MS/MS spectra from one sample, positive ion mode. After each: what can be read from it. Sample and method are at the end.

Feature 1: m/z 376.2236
(86.0965 72%) C5H12N+; (116.0706 100%) C5H10NO2+; (120.0808 84%) C8H10N+; (229.1551 1%); (233.1649 66%) C14H21N2O+; (261.1594 21%) C15H21N2O2+; (263.1387 7%) C14H19N2O3+
Annotation: Tentatively Leu-Phe-Pro, CC(C)CC(N)C(=O)NC(Cc1ccccc1)C(=O)N1CCCC1C(=O)O or a related isomer (C20H29N3O4, [M+H]+). Retention 2.4 min.
Possible structures for C20H29N3O4 [M+H]+ (probability): 0.25 Leu-Phe-Pro, CC(C)CC(N)C(=O)NC(Cc1ccccc1)C(=O)N1CCCC1C(=O)O; 0.09 Ile-Phe-Pro, CCC(C)C(N)C(=O)NC(Cc1ccccc1)C(=O)N1CCCC1C(=O)O; 0.04 Phe-Leu-Pro, CC(C)CC(NC(=O)C(N)Cc1ccccc1)C(=O)N1CCCC1C(=O)O; 0.04 Phe-Ile-Pro, CCC(C)C(NC(=O)C(N)Cc1ccccc1)C(=O)N1CCCC1C(=O)O; 0.58 not listed

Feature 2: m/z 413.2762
(86.0965 100%) C5H12N+; (116.0706 35%) C5H10NO2+; (141.1021 1%); (157.1336 52%) C8H17N2O+; (169.0971 1%); (185.1285 59%) C9H17N2O2+; (229.1547 24%) C11H21N2O3+; (253.1909 6%) C14H25N2O2+; (298.2119 11%) C15H28N3O3+
Annotation: Tentatively CCC(C)C(N)C(=O)NC(CC(C)C)C(=O)NC(C)C(=O)N1CCCC1C(=O)O or a related isomer (C20H36N4O5, [M+H]+). Likely class: Polypeptides. Retention 2.4 min.

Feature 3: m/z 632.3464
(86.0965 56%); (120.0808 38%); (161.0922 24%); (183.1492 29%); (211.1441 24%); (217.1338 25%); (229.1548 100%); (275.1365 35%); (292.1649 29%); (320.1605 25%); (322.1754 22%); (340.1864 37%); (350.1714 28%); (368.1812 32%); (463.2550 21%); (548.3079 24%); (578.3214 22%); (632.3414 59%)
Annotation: By mass alone: 120.0808 C8H10N+, 86.0965 C5H12N+. Commonly read as 120.0808 (phenylalanine immonium), 86.0965 (leucine or isoleucine immonium), though other structures fit. Retention 2.4 min.

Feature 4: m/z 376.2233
(86.0965 88%) C5H12N+; (116.0706 100%) C5H10NO2+; (120.0807 79%) C8H10N+; (233.1648 69%) C14H21N2O+; (261.1593 25%) C15H21N2O2+; (263.1387 14%) C14H19N2O3+
Annotation: Tentatively Leu-Phe-Pro, CC(C)CC(N)C(=O)NC(Cc1ccccc1)C(=O)N1CCCC1C(=O)O or a related isomer (C20H29N3O4, [M+H]+). Retention 2.5 min.
Possible structures for C20H29N3O4 [M+H]+ (probability): 0.25 Leu-Phe-Pro, CC(C)CC(N)C(=O)NC(Cc1ccccc1)C(=O)N1CCCC1C(=O)O; 0.09 Ile-Phe-Pro, CCC(C)C(N)C(=O)NC(Cc1ccccc1)C(=O)N1CCCC1C(=O)O; 0.04 Phe-Leu-Pro, CC(C)CC(NC(=O)C(N)Cc1ccccc1)C(=O)N1CCCC1C(=O)O; 0.04 Phe-Ile-Pro, CCC(C)C(NC(=O)C(N)Cc1ccccc1)C(=O)N1CCCC1C(=O)O; 0.58 not listed

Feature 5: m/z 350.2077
(86.0964 73%) C5H12N+; (89.0709 1%); (114.0913 1%); (120.0807 15%) C8H10N+; (157.1335 100%) C8H17N2O+; (166.0862 13%) C9H12NO2+; (185.1284 23%) C9H17N2O2+; (279.1699 1%)
Annotation: [M+H]+ of C18H27N3O4; probably Ile-Ala-Phe, CCC(C)C(N)C(=O)NC(C)C(=O)NC(Cc1ccccc1)C(=O)O or a near isomer. Retention 2.5 min.
Possible structures for C18H27N3O4 [M+H]+ (probability): 0.72 Ile-Ala-Phe, CCC(C)C(N)C(=O)NC(C)C(=O)NC(Cc1ccccc1)C(=O)O; 0.06 Leu-Ala-Phe, CC(C)CC(N)C(=O)NC(C)C(=O)NC(Cc1ccccc1)C(=O)O; 0.22 not listed

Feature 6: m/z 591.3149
(86.0965 14%) C5H12N+; (120.0808 33%) C8H10N+; (130.0498 9%) C5H8NO3+; (147.0764 30%) C5H11N2O3+; (173.1285 20%) C8H17N2O2+; (201.1236 9%) C9H17N2O3+; (217.1340 24%) C13H17N2O+; (229.1541 8%) C11H21N2O3+; (230.1386 12%); (232.0706 8%); (244.1291 100%) C10H18N3O4+; (245.1283 17%) C14H17N2O2+; (377.1823 14%) C18H25N4O5+; (391.1974 11%) C19H27N4O5+; (507.2808 13%) C25H39N4O7+ (C3H4N2O lost); (537.2902 9%) C26H41N4O8+ (C2H2N2 lost); (555.3032 10%); (591.3193 10%) C28H43N6O8+ (precursor)
Annotation: C28H43N6O8+; most likely C28H42N6O8 as [M+H]+. No structure assigned. A better scan would help confirm this. Retention 2.5 min.
Possible structures for C28H42N6O8 [M+H]+ (probability): 0.06 CC(C)CC(N)C(=O)N1CCCC1C(=O)NC(Cc1ccccc1)C(=O)NC(CO)C(=O)NC(CCC(N)=O)C(=O)O (in silico); 0.04 CCC(C)C(N)C(=O)N1CCCC1C(=O)NC(Cc1ccccc1)C(=O)NC(CO)C(=O)NC(CCC(N)=O)C(=O)O (in silico); 0.90 not listed

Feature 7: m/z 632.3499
(86.0965 100%) C5H12N+; (116.0704 39%) C5H10NO2+; (164.1072 38%) C10H14NO+; (194.1174 59%) C11H16NO2+; (229.1547 97%) C11H21N2O3+; (230.1389 46%); (237.0860 36%) C11H13N2O4+; (244.1291 39%) C10H18N3O4+; (261.1588 36%) C15H21N2O2+; (320.1600 62%) C16H22N3O4+; (322.1751 34%) C16H24N3O4+; (340.1877 30%) C16H26N3O5+; (350.1701 54%) C17H24N3O5+; (368.1815 39%) C17H26N3O6+; (463.2578 35%) C25H37NO7+•; (548.3100 72%); (578.3199 83%) C28H44N5O8+ (3 H2O lost); (596.3284 43%) C28H46N5O9+ (2 H2O lost)
Annotation: Ion formula probably C28H50N5O11+. A better scan would help confirm this. Retention 2.5 min.

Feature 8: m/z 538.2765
(86.0965 12%) C5H12N+; (152.0708 6%) C8H10NO2+; (164.1071 61%) C10H14NO+; (166.1227 8%) C10H16NO+; (194.1176 25%) C11H16NO2+; (212.1282 33%) C11H18NO3+; (213.1234 8%) C10H17N2O3+; (230.1387 99%) C11H20NO4+; (261.1595 39%) C15H21N2O2+; (263.1388 40%) C14H19N2O3+; (289.1541 6%) C16H21N2O3+; (291.1700 13%) C16H23N2O3+; (309.1802 19%) C16H25N2O4+; (442.2337 6%) C24H32N3O5+ (C2H8O4 lost); (454.2336 100%) C25H32N3O5+ (CH8O4 lost); (484.2441 32%) C26H34N3O6+ (3 H2O lost); (502.2546 36%) C26H36N3O7+ (2 H2O lost); (520.2651 13%) C26H38N3O8+ (H2O lost)
Annotation: C26H40N3O9+; most likely C26H39N3O9 as [M+H]+. No structure assigned. Retention 2.5 min.
Possible structures for C26H39N3O9 [M+H]+ (probability): 0.11 CC(C)CC(NCC(=O)C(O)C(O)C(O)CO)C(=O)N1CCCC1C(=O)NC(Cc1ccccc1)C(=O)O (in silico); 0.05 CCC(C)C(NCC(=O)C(O)C(O)C(O)CO)C(=O)N1CCCC1C(=O)NC(Cc1ccccc1)C(=O)O (in silico); 0.84 not listed

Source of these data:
Sample origin: Zea mays, Bacillus subtilis
MS platform: Q-Exactive
Preparation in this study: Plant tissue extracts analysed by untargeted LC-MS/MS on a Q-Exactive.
Run details: time: time point T1; material: seed
Study: Corn Time Laps II
MassIVE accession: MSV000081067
